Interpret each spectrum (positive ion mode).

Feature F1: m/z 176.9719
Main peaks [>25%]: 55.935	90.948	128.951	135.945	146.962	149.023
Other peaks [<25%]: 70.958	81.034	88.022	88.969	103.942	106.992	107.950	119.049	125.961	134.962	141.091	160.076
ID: Reads as iron adduct ion (FeC3H7NO4+). RT 5 s.

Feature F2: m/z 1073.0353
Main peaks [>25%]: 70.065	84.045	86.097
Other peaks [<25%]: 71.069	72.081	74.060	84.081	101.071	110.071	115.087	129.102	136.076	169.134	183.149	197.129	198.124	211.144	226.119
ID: Small ions: 169.134 C9H17N2O+, 129.102 C6H13N2O+, 115.087 C5H11N2O+, 110.071 C5H8N3+, 101.071 C4H9N2O+, 86.097 C5H12N+, 84.081 C5H10N+, 84.045 C4H6NO+, 72.081 C4H10N+, 70.065 C4H8N+. Often a marker: 110.071 (histidine immonium), 86.097 (leucine or isoleucine immonium), 84.045 (glutamate or glutamine fragment); isomers are possible. RT 255 s.

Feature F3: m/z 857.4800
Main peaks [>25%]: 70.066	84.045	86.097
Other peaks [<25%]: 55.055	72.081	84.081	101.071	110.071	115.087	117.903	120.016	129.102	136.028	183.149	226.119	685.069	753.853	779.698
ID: Small ions: 115.087 C5H11N2O+, 110.071 C5H8N3+, 101.071 C4H9N2O+, 86.097 C5H12N+, 84.045 C4H6NO+, 72.081 C4H10N+, 70.066 C4H8N+. Often a marker: 86.097 (leucine or isoleucine immonium), 84.045 (glutamate or glutamine fragment), 70.066 (proline immonium); isomers are possible. RT 282 s.

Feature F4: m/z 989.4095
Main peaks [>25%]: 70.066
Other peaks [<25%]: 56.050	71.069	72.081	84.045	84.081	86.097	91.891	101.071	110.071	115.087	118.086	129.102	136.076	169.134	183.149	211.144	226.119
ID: Small ions: 129.102 C6H13N2O+, 115.087 C5H11N2O+, 110.071 C5H8N3+, 101.071 C4H9N2O+, 86.097 C5H12N+, 84.045 C4H6NO+, 72.081 C4H10N+, 70.066 C4H8N+. Often a marker: 86.097 (leucine or isoleucine immonium), 84.045 (glutamate or glutamine fragment), 70.066 (proline immonium); isomers are possible. RT 296 s.

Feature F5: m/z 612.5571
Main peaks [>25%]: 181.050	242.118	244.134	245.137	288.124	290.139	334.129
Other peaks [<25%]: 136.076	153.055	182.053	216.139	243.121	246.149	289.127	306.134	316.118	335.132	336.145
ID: Composition C37H74NO5+; not identified further. RT 412 s.

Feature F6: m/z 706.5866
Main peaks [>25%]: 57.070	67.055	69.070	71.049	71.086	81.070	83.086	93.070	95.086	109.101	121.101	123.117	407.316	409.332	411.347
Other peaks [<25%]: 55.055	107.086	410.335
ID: Small ions: 123.117 C9H15+, 121.101 C9H13+, 109.101 C8H13+, 107.086 C8H11+, 95.086 C7H11+, 93.070 C7H9+, 83.086 C6H11+, 81.070 C6H9+, 71.086 C5H11+, 71.049 C4H7O+, 69.070 C5H9+, 67.055 C5H7+, 57.070 C4H9+, 55.055 C4H7+. Candidate ion formulas, none certain: C38H81N3O6P+ 0.13. RT 473 s.

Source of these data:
Species: Homo sapiens
Acquired on: Q Exactive
This injection: material: human milk
